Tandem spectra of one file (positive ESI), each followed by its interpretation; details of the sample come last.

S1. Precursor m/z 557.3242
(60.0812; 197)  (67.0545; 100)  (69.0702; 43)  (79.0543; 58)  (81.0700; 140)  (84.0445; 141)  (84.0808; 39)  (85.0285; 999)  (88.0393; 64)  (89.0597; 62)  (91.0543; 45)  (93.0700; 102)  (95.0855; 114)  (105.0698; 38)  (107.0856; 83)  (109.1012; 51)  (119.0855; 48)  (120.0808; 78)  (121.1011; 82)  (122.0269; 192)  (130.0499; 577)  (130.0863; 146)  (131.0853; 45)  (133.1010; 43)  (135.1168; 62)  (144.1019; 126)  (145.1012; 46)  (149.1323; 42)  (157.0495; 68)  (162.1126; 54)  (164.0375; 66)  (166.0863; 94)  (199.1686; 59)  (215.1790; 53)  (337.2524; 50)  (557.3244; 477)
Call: Low-mass fragments fit 162.1126 C7H16NO3+, 144.1019 C7H14NO2+, 135.1168 C10H15+, 130.0863 C6H12NO2+, 130.0499 C5H8NO3+, 121.1011 C9H13+, 120.0808 C8H10N+, 109.1012 C8H13+, 107.0856 C8H11+, 95.0855 C7H11+, 93.0700 C7H9+, 89.0597 C4H9O2+, 88.0393 C3H6NO2+, 85.0285 C4H5O2+, 84.0445 C4H6NO+, 81.0700 C6H9+, 79.0543 C6H7+, 67.0545 C5H7+, 60.0812 C3H10N+. RT 5.3 min.

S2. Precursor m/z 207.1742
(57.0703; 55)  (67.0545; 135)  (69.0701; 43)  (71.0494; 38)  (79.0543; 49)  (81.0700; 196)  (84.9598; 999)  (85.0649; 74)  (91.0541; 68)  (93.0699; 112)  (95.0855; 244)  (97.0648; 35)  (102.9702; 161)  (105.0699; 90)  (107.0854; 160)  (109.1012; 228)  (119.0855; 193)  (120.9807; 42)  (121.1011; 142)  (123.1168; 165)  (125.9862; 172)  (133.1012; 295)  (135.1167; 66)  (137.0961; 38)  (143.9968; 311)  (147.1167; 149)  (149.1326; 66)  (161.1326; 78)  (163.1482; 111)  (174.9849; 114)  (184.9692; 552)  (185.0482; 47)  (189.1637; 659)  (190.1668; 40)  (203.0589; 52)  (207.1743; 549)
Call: Likely formula C14H22O ([M+H]+, ion C14H23O+). Estimated probability 0.74. RT 5.3 min.
Fragment ions: 57.0703: C4H9+; 67.0545: C5H7+; 69.0701: C5H9+; 79.0543: C6H7+; 81.0700: C6H9+; 85.0649: C5H9O+; 91.0541: C7H7+; 93.0699: C7H9+; 95.0855: C7H11+; 105.0699: C8H9+; 107.0854: C8H11+; 109.1012: C8H13+ (loss of C6H10O); 119.0855: C9H11+ (loss of C5H12O); 121.1011: C9H13+ (loss of C5H10O); 123.1168: C9H15+ (loss of C5H8O); 135.1167: C10H15+ (loss of C4H8O); 147.1167: C11H15+ (loss of C3H8O); 149.1326: C11H17+ (loss of C3H6O); 161.1326: C12H17+ (loss of C2H6O); 163.1482: C12H19+ (loss of C2H4O); 189.1637: C14H21+ (loss of H2O); 207.1743: precursor

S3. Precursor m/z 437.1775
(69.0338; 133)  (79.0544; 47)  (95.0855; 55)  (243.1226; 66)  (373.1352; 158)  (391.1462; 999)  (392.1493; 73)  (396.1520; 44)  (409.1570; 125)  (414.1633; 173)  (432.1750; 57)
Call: Low-mass fragments fit 95.0855 C7H11+, 69.0338 C4H5O+. RT 5.2 min.

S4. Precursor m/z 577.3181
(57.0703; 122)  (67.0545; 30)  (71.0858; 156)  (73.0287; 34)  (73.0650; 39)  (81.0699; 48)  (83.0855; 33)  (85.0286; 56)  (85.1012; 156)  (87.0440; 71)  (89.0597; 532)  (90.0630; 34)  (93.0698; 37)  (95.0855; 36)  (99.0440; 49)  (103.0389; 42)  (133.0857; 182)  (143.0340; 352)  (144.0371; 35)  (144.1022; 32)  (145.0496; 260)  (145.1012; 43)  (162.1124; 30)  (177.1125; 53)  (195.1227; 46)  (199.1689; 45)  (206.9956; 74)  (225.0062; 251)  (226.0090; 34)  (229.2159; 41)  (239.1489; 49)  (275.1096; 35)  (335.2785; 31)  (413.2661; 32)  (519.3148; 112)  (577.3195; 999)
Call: Ion formula probably C26H50NaO12+. Estimated probability 0.70. RT 5.3 min.
Fragment ions: 57.0703: C4H9+; 67.0545: C5H7+; 71.0858: C5H11+; 73.0287: C3H5O2+; 73.0650: C4H9O+; 81.0699: C6H9+; 83.0855: C6H11+; 85.0286: C4H5O2+; 85.1012: C6H13+; 87.0440: C4H7O2+; 89.0597: C4H9O2+; 93.0698: C7H9+; 95.0855: C7H11+; 99.0440: C5H7O2+; 103.0389: C4H7O3+; 143.0340: C6H7O4+; 145.0496: C6H9O4+; 145.1012: C11H13+; 177.1125: C8H17O4+; 195.1227: C8H19O5+; 199.1689: C12H23O2+; 229.2159: C14H29O2+; 239.1489: C10H23O6+; 275.1096: C10H20NaO7+; 335.2785: C18H39O5+; 577.3195: precursor
Candidates for C26H50O12 [M+Na]+, with the chance of each: 0.33 CCCCCCCC(=O)OCCOCCOCCOCCOCCOCCOCCOCCOCC(=O)O; 0.19 CCCCC(CC)C(=O)OCCOCCOCCOCCOCCOCCOCCOCCOCC(=O)O; 0.48 other

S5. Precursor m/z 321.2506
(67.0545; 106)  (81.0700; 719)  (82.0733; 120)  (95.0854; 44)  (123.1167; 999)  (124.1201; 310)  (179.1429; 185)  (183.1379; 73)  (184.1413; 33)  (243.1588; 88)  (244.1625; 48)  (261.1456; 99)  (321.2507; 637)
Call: Likely formula C17H34N2O2 ([M+Na]+, ion C17H34N2NaO2+). Another ion of the same compound would help confirm this. Estimated probability 0.79. RT 5.2 min.
Fragment ions: 67.0545: C5H7+; 81.0700: C6H9+; 95.0854: C7H11+; 123.1167: C9H15+; 179.1429: C12H19O+; 183.1379: C11H19O2+; 321.2507: precursor

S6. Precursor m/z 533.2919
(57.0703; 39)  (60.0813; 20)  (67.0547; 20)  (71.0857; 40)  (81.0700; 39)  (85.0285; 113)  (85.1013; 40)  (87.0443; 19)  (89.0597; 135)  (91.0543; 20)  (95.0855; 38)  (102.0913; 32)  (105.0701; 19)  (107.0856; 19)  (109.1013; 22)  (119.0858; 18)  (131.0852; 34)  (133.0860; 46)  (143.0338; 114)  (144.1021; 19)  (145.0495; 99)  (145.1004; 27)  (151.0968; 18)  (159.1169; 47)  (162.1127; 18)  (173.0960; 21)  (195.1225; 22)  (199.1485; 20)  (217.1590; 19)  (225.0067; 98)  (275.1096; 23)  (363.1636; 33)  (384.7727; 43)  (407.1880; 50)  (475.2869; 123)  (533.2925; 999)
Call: Likely formula C24H46O11 ([M+Na]+, ion C24H46NaO11+). Estimated probability 0.77. RT 5.3 min.
Fragment ions: 57.0703: C4H9+; 67.0547: C5H7+; 71.0857: C5H11+; 81.0700: C6H9+; 85.0285: C4H5O2+; 85.1013: C6H13+; 87.0443: C4H7O2+; 89.0597: C4H9O2+; 91.0543: C7H7+; 95.0855: C7H11+; 105.0701: C8H9+; 107.0856: C8H11+; 109.1013: C8H13+; 119.0858: C9H11+; 131.0852: C10H11+; 143.0338: C6H7O4+; 145.0495: C6H9O4+; 145.1004: C11H13+; 151.0968: C6H15O4+; 159.1169: C12H15+; 173.0960: C12H13O+; 195.1225: C8H19O5+; 199.1485: C15H19+; 217.1590: C15H21O+; 275.1096: C10H20NaO7+; 407.1880: C16H32NaO10+; 475.2869: C22H44NaO9+ (loss of C2H2O2); 533.2925: precursor
Candidates for C24H46O11 [M+Na]+, with the chance of each: 0.44 CCCCCCCC(=O)OCCOCCOCCOCCOCCOCCOCCOCC(=O)O; 0.11 CCCCC(CC)C(=O)OCCOCCOCCOCCOCCOCCOCCOCC(=O)O; 0.45 other

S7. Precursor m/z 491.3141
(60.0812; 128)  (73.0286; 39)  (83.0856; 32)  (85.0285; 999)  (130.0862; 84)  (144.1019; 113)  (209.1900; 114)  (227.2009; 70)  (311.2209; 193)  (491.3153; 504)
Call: Tentative formulas, best first: C24H47N2O6S+ 0.27. Low-mass fragments fit 144.1019 C7H14NO2+, 130.0862 C6H12NO2+, 85.0285 C4H5O2+, 60.0812 C3H10N+. RT 5.2 min.

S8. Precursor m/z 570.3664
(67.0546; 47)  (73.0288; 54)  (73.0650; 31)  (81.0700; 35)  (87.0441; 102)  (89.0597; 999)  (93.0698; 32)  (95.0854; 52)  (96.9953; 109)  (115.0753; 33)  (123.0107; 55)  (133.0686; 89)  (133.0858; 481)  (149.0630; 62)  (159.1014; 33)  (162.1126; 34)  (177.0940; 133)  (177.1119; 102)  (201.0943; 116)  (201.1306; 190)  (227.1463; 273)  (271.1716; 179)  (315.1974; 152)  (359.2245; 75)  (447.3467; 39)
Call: Low-mass fragments fit 95.0854 C7H11+, 89.0597 C4H9O2+, 87.0441 C4H7O2+, 73.0288 C3H5O2+. RT 5.2 min.

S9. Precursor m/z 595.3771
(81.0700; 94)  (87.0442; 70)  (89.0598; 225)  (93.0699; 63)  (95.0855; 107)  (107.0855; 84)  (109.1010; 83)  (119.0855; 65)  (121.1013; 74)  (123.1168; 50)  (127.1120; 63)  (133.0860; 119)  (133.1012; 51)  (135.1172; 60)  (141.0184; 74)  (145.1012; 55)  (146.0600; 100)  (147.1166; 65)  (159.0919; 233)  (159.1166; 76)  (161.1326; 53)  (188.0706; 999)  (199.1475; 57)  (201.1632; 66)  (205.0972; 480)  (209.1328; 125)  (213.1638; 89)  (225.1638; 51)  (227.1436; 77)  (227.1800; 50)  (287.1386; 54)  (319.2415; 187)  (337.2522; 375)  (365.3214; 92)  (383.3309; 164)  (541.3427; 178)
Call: Ion formula probably C35H51N2O6+. A better scan would help confirm this. Estimated probability 0.63. RT 5.2 min.
Fragment ions: 81.0700: C6H9+; 87.0442: C4H7O2+; 93.0699: C7H9+; 95.0855: C7H11+; 107.0855: C8H11+; 109.1010: C8H13+; 119.0855: C9H11+; 121.1013: C9H13+; 123.1168: C9H15+; 127.1120: C8H15O+; 135.1172: C10H15+; 141.0184: C6H5O4+; 145.1012: C11H13+; 146.0600: C9H8NO+; 147.1166: C11H15+; 159.0919: C10H11N2+; 159.1166: C12H15+; 161.1326: C12H17+; 188.0706: C11H10NO2+; 199.1475: C15H19+; 201.1632: C15H21+; 205.0972: C11H13N2O2+; 209.1328: C16H17+; 213.1638: C16H21+; 225.1638: C17H21+; 227.1436: C16H19O+; 227.1800: C17H23+; 287.1386: C16H19N2O3+; 319.2415: C24H31+; 337.2522: C24H33O+; 365.3214: C27H41+; 383.3309: C27H43O+; 541.3427: C35H45N2O3+ (loss of 3 H2O)

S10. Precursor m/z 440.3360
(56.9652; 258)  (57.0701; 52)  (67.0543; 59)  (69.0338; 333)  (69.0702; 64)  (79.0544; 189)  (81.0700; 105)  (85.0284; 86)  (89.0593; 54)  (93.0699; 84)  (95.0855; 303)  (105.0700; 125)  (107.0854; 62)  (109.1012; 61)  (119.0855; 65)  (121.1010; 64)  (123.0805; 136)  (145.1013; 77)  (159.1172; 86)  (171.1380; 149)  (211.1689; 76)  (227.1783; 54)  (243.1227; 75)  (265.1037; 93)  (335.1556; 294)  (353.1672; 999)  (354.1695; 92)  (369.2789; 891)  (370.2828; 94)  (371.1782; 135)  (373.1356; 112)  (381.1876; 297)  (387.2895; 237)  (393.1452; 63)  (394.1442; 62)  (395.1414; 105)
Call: Ion formula C25H46NO5+; adduct and structure open. Estimated probability 0.99. RT 5.2 min.
Fragment ions: 57.0701: C4H9+; 67.0543: C5H7+; 69.0338: C4H5O+; 69.0702: C5H9+; 79.0544: C6H7+; 81.0700: C6H9+; 85.0284: C4H5O2+; 93.0699: C7H9+; 95.0855: C7H11+; 105.0700: C8H9+; 107.0854: C8H11+; 109.1012: C8H13+; 119.0855: C9H11+; 121.1010: C9H13+; 123.0805: C8H11O+; 145.1013: C11H13+; 159.1172: C12H15+; 171.1380: C10H19O2+; 211.1689: C13H23O2+; 227.1783: C17H23+; 243.1227: C12H19O5+; 369.2789: C25H37O2+ (loss of H9NO3); 387.2895: C25H39O3+ (loss of 2 H2O + NH3)

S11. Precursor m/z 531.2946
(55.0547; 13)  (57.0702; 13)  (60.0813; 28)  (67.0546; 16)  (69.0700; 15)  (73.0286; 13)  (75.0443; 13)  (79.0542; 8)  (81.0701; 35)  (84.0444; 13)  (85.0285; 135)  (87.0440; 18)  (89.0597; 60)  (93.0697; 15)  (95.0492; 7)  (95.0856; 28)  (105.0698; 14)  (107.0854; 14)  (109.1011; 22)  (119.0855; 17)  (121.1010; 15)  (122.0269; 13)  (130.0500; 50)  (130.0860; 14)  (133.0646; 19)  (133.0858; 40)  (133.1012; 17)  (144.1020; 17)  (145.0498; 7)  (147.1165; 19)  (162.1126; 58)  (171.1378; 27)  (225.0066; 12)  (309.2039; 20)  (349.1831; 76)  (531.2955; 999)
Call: Ion formula probably C30H43O8+. This spectrum alone may not be enough to confirm it. Estimated probability 0.67. RT 5.2 min.
Fragment ions: 55.0547: C4H7+; 57.0702: C4H9+; 67.0546: C5H7+; 69.0700: C5H9+; 73.0286: C3H5O2+; 75.0443: C3H7O2+; 79.0542: C6H7+; 81.0701: C6H9+; 85.0285: C4H5O2+; 87.0440: C4H7O2+; 93.0697: C7H9+; 95.0492: C6H7O+; 95.0856: C7H11+; 105.0698: C8H9+; 107.0854: C8H11+; 109.1011: C8H13+; 119.0855: C9H11+; 121.1010: C9H13+; 133.0646: C9H9O+; 145.0498: C6H9O4+; 147.1165: C11H15+; 171.1378: C10H19O2+; 531.2955: precursor

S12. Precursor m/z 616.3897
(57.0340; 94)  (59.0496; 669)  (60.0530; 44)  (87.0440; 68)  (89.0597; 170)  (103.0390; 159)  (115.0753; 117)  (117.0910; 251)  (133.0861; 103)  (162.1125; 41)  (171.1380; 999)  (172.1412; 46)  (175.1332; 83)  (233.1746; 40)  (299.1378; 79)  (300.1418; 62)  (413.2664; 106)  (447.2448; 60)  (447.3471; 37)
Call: [M+NH4]+ of C28H54O13, probably CCCCCCCC(=O)OCCOCCOCCOCCOCCOCCOCCOCCOCCOCC(=O)O. Likely class: Carboxylic acids and derivatives. Estimated probability 0.72. RT 5.3 min.
Fragment ions: 57.0340: C3H5O+; 59.0496: C3H7O+; 87.0440: C4H7O2+; 89.0597: C4H9O2+; 103.0390: C4H7O3+ from *CCOCC(=O)O; 115.0753: C6H11O2+; 117.0910: C6H13O2+; 162.1125: C7H16NO3+; 171.1380: C10H19O2+ from *CCOC(=O)CCCCCCC; 175.1332: C9H19O3+; 447.2448: C18H39O12+
Candidates for C28H54O13 [M+NH4]+, with the chance of each: 0.72 CCCCCCCC(=O)OCCOCCOCCOCCOCCOCCOCCOCCOCCOCC(=O)O; 0.04 CCCCC(CC)C(=O)OCCOCCOCCOCCOCCOCCOCCOCCOCCOCC(=O)O; 0.24 other

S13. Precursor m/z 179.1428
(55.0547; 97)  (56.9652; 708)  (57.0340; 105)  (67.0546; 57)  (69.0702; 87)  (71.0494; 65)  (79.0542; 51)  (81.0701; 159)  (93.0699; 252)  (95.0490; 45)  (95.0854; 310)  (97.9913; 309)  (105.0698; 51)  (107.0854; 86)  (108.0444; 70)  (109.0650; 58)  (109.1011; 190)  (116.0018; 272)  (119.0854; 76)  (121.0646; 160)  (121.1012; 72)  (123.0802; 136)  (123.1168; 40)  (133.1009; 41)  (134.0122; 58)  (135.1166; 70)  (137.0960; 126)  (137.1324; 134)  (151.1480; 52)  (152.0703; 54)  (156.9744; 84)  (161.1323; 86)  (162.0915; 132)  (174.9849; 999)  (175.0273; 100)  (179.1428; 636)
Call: Ion formula C12H19O+; adduct and structure open. Much of the strong signal is not assigned to this ion. RT 5.2 min.

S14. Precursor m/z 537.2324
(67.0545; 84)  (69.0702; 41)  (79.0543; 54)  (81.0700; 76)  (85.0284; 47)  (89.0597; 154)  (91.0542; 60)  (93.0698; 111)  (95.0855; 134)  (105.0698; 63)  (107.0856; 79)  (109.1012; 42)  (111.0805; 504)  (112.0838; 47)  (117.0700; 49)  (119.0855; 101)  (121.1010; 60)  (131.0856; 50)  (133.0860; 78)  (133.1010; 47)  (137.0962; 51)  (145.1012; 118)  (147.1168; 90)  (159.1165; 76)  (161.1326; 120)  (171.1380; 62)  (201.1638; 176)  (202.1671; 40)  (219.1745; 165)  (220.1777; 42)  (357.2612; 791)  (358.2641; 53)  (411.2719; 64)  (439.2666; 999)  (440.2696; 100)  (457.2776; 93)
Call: Likely formula C22H42O11S ([M+Na]+, ion C22H42NaO11S+). Another ion of the same compound would help confirm this. Estimated probability 0.73. RT 5.2 min.
Fragment ions: 67.0545: C5H7+; 69.0702: C5H9+; 79.0543: C6H7+; 81.0700: C6H9+; 85.0284: C4H5O2+; 89.0597: C4H9O2+; 91.0542: C7H7+; 93.0698: C7H9+; 95.0855: C7H11+; 105.0698: C8H9+; 107.0856: C8H11+; 109.1012: C8H13+; 111.0805: C7H11O+; 117.0700: C9H9+; 119.0855: C9H11+; 121.1010: C9H13+; 131.0856: C10H11+; 137.0962: C9H13O+; 145.1012: C11H13+; 147.1168: C11H15+; 159.1165: C12H15+; 161.1326: C12H17+; 171.1380: C10H19O2+; 201.1638: C15H21+; 219.1745: C15H23O+; 357.2612: C18H38NaO5+; 411.2719: C21H40NaO6+; 439.2666: C22H40NaO7+ (loss of H2O4S); 457.2776: C22H42NaO8+ (loss of SO3)

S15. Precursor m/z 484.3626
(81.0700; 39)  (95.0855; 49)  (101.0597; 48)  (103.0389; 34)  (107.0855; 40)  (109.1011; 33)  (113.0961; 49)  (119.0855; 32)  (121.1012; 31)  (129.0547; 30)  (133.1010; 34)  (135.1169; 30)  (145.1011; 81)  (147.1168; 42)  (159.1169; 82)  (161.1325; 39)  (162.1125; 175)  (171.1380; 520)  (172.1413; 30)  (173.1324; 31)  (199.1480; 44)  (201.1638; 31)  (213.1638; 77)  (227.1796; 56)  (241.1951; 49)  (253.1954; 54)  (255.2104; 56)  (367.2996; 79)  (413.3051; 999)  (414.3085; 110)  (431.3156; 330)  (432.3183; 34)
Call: Likely formula C27H46O6 ([M+NH4]+, ion C27H50NO6+). Estimated probability 0.97. RT 5.2 min.
Fragment ions: 95.0855: C7H11+; 101.0597: C5H9O2+; 107.0855: C8H11+; 113.0961: C7H13O+; 145.1011: C11H13+; 147.1168: C11H15+; 159.1169: C12H15+; 162.1125: C7H16NO3+; 171.1380: C10H19O2+; 199.1480: C15H19+; 213.1638: C16H21+; 227.1796: C17H23+; 241.1951: C18H25+; 253.1954: C19H25+; 255.2104: C19H27+; 367.2996: C26H39O+; 413.3051: C27H41O3+ (loss of H9NO3); 431.3156: C27H43O4+ (loss of 2 H2O + NH3)
Candidates for C27H46O6 [M+NH4]+, with the chance of each: 0.12 CC(CCC(O)C(C)C(=O)O)C1CCC2C3C(O)CC4CC(O)CCC4(C)C3CC(O)C12C; 0.06 CC(CCCC(C)(O)C(=O)O)C1CCC2C3C(O)CC4CC(O)CCC4(C)C3CC(O)C12C; 0.03 CC(CCC(O)C(C)C1C(O)CC2C3C(O)CC4CC(O)CCC4(C)C3CCC21C)C(=O)O; 0.79 other

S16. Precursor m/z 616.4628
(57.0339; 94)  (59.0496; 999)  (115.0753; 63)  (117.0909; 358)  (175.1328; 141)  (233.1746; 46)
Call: [M+NH4]+ of C30H62O11, probably PPG (10), CC(O)COC(C)COC(C)COC(C)COC(C)COC(C)COC(C)COC(C)COC(C)COC(C)CO. Estimated probability 0.81. RT 5.2 min.
Fragment ions: 57.0339: C3H5O+; 59.0496: C3H7O+; 115.0753: C6H11O2+; 117.0909: C6H13O2+; 175.1328: C9H19O3+; 233.1746: C12H25O4+
Candidates for C30H62O11 [M+NH4]+, with the chance of each: 0.81 PPG (10), CC(O)COC(C)COC(C)COC(C)COC(C)COC(C)COC(C)COC(C)COC(C)COC(C)CO; 0.06 CC(O)COC(C)COC(C)COC(C)COC(C)COCC(C)OCC(C)OCC(C)OCC(C)OCC(C)O; 0.13 other

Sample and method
Organism: Homo sapiens
MS platform: Q Exactive
Study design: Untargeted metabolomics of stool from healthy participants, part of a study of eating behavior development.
Extract: ethanol-water (9:1)
Material: stool
Clinical group: healthy
Method: C18 RP-UHPLC, Q Exactive, positive mode
Data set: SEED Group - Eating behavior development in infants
